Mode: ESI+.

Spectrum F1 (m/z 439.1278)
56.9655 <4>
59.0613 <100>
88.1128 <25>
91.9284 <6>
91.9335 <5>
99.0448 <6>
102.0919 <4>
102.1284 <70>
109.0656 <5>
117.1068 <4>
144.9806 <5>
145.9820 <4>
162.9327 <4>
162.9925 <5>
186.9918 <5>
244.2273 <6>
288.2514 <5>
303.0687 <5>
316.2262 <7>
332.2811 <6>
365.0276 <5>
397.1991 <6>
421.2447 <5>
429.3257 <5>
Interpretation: Ion formula probably C20H24ClN2O7+. Another ion of the same compound would help confirm this. Retention time: 1.9 min.
Assigned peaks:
- 303.0687 = C19H12ClN2+
- 186.9918 = C6H4ClN2O3+
- 162.9925 = C4H4ClN2O3+
- 144.9806 = C4H2ClN2O2+
- 109.0656 = C7H9O+
- 102.1284 = C6H16N+
- 102.0919 = C5H12NO+
- 99.0448 = C5H7O2+
- 88.1128 = C5H14N+
- 59.0613 = C2H7N2+

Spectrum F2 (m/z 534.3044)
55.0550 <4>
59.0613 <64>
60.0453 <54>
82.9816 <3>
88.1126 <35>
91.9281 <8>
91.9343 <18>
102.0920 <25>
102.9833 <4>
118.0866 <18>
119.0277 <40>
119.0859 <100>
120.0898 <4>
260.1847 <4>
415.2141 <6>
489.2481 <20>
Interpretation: Losses from the precursor: C2H7N to 489.2481. By mass alone: 119.0859 C9H11+, 118.0866 C5H12NO2+, 88.1126 C5H14N+, 60.0453 C2H6NO+, 59.0613 C2H7N2+. No formula scored well. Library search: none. Retention time: 2.1 min.

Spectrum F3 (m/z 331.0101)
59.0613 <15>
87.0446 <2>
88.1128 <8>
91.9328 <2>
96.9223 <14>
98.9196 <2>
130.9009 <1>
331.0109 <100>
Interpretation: By mass alone: 88.1128 C5H14N+, 87.0446 C4H7O2+, 59.0613 C2H7N2+. No formula scored well. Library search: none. Retention time: 1.7 min.

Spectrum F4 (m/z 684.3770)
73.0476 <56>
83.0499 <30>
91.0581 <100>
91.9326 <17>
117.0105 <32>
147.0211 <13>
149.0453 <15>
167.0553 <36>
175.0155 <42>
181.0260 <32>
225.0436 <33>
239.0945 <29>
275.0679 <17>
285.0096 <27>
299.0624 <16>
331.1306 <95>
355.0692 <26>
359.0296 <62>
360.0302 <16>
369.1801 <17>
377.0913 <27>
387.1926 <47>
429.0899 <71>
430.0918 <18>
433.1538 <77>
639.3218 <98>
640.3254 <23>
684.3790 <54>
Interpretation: Losses from the precursor: C2H7N to 639.3218. No formula scored well. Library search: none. Retention time: 4.4 min.

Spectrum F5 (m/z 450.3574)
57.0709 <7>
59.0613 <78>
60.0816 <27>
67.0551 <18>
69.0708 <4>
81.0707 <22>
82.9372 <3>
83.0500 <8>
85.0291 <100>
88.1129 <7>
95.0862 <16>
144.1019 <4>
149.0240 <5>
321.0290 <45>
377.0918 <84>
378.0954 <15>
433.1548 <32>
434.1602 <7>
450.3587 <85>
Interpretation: The ion is C27H48NO4+. Retention time: 3.8 min.

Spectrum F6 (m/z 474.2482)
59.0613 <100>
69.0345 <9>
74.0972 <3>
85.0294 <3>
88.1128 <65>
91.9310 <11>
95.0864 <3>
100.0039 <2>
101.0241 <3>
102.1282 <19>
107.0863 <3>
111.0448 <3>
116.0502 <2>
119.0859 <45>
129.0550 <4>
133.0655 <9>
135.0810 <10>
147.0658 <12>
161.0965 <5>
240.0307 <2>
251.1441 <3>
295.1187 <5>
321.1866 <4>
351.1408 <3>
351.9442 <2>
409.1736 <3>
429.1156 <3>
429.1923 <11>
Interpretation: Ion formula probably C26H36NO7+. Another ion of the same compound would help confirm this. Retention time: 1.9 min.
Assigned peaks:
- 429.1923 = C24H29O7+ loss of C2H7N
- 295.1187 = C15H19O6+
- 161.0965 = C11H13O+
- 147.0658 = C6H11O4+
- 135.0810 = C9H11O+
- 133.0655 = C9H9O+
- 129.0550 = C6H9O3+
- 119.0859 = C9H11+
- 102.1282 = C6H16N+
- 88.1128 = C5H14N+
- 69.0345 = C4H5O+

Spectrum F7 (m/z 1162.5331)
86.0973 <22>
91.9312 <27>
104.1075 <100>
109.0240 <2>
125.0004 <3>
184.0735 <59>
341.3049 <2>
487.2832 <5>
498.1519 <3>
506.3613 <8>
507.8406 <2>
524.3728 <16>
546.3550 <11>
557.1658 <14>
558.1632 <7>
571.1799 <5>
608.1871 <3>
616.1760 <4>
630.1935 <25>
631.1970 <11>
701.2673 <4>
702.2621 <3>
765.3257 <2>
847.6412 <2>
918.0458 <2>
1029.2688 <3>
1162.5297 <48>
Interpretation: By mass alone: 104.1075 C5H14NO+, 86.0973 C5H12N+. Often a marker: 104.1075 (choline); isomers are possible. No formula scored well. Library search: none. Retention time: 5.1 min.

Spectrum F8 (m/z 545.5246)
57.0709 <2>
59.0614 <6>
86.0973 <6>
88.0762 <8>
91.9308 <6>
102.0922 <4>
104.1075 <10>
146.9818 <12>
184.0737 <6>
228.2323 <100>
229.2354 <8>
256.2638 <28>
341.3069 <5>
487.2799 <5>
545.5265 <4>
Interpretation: By mass alone: 104.1075 C5H14NO+, 88.0762 C4H10NO+, 86.0973 C5H12N+, 59.0614 C2H7N2+. Tentative formulas, best first: C32H69N2O4+ 0.13. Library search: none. Retention time: 4.7 min.

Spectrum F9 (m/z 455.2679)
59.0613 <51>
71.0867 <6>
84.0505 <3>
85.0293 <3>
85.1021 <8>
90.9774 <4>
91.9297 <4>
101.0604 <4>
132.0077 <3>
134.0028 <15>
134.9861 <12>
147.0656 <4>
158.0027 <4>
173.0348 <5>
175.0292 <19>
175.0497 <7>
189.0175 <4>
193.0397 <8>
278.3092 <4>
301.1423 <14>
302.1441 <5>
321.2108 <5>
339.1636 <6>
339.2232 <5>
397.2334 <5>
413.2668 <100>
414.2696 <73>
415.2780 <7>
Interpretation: By mass alone: 85.1021 C6H13+, 71.0867 C5H11+, 59.0613 C2H7N2+. No formula scored well. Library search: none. Retention time: 5.6 min.

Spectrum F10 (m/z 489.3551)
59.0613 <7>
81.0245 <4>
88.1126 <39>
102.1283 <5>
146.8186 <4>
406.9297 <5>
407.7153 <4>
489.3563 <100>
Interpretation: Ion formula probably C28H50NaO5+. Another ion of the same compound would help confirm this. Retention time: 4.5 min.

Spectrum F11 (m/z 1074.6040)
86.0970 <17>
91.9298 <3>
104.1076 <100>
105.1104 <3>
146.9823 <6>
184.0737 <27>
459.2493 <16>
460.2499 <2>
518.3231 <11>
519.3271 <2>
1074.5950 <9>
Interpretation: By mass alone: 104.1076 C5H14NO+, 86.0970 C5H12N+. Often a marker: 104.1076 (choline); isomers are possible. No formula scored well. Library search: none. Retention time: 4.0 min.

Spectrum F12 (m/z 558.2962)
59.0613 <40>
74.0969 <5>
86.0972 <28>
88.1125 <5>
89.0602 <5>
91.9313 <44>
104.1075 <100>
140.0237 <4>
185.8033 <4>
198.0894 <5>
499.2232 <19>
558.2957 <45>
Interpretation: Ion formula probably C26H50KNO7P+. Another ion of the same compound would help confirm this. Retention time: 3.4 min.
Assigned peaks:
- 558.2957 = C26H50KNO7P+ (precursor)
- 499.2232 = C23H41KO7P+ loss of C3H9N
- 104.1075 = C5H14NO+
- 88.1125 = C5H14N+
- 86.0972 = C5H12N+
- 74.0969 = C4H12N+

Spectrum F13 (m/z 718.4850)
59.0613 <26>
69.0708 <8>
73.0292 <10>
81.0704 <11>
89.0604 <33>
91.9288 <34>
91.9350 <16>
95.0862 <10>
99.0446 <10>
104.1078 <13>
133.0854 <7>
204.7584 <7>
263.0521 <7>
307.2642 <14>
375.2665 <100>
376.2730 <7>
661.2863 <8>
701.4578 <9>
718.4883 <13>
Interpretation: By mass alone: 104.1078 C5H14NO+, 95.0862 C7H11+, 89.0604 C4H9O2+, 81.0704 C6H9+, 73.0292 C3H5O2+, 69.0708 C5H9+, 59.0613 C2H7N2+. Often a marker: 89.0604 (polyethylene glycol unit); isomers are possible. No formula scored well. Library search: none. Retention time: 4.4 min.

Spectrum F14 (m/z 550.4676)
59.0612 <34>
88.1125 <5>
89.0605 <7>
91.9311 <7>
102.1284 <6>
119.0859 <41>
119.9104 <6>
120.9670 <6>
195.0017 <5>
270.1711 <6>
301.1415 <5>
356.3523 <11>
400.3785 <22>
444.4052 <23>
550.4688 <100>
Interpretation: By mass alone: 119.0859 C9H11+, 102.1284 C6H16N+, 89.0605 C4H9O2+, 88.1125 C5H14N+, 59.0612 C2H7N2+. Often a marker: 89.0605 (polyethylene glycol unit); isomers are possible. No formula scored well. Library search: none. Retention time: 3.6 min.

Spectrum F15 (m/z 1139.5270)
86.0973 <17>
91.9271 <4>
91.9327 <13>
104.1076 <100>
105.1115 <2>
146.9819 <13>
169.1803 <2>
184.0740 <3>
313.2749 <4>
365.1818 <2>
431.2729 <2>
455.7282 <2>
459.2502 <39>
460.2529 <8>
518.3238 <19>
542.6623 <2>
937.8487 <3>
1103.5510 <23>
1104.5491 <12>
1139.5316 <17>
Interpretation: Losses from the precursor: HCl to 1103.5510. By mass alone: 104.1076 C5H14NO+, 86.0973 C5H12N+. Often a marker: 104.1076 (choline); isomers are possible. No formula scored well. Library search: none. Retention time: 3.9 min.

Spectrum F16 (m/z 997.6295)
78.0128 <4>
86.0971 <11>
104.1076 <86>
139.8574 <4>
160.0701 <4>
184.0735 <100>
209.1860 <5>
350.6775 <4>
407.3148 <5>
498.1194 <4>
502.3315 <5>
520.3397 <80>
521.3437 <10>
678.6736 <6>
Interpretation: By mass alone: 104.1076 C5H14NO+, 86.0971 C5H12N+. Often a marker: 104.1076 (choline); isomers are possible. No formula scored well. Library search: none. Retention time: 3.4 min.

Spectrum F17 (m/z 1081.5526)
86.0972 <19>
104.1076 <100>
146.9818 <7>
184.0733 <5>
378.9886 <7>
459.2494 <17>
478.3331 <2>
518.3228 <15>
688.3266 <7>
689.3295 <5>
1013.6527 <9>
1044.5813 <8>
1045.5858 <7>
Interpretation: By mass alone: 104.1076 C5H14NO+, 86.0972 C5H12N+. Often a marker: 104.1076 (choline); isomers are possible. No formula scored well. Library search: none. Retention time: 3.9 min.

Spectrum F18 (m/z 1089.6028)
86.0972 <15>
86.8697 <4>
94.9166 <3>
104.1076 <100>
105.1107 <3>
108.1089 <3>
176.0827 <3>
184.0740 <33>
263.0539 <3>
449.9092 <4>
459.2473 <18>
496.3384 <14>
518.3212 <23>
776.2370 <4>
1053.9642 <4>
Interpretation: By mass alone: 104.1076 C5H14NO+, 86.0972 C5H12N+. Often a marker: 104.1076 (choline); isomers are possible. No formula scored well. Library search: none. Retention time: 4.0 min.

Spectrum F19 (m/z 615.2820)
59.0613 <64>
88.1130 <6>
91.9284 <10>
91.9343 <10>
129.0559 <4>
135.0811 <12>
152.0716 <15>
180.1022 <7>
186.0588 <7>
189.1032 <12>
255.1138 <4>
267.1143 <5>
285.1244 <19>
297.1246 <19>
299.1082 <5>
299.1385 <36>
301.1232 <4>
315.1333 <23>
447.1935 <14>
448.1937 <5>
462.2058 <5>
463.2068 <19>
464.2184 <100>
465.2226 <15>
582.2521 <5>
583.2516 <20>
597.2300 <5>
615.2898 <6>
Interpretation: By mass alone: 88.1130 C5H14N+, 59.0613 C2H7N2+. No formula scored well. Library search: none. Retention time: 1.9 min.

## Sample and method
Species: Homo sapiens
MS platform: Q-Exactive
Preparation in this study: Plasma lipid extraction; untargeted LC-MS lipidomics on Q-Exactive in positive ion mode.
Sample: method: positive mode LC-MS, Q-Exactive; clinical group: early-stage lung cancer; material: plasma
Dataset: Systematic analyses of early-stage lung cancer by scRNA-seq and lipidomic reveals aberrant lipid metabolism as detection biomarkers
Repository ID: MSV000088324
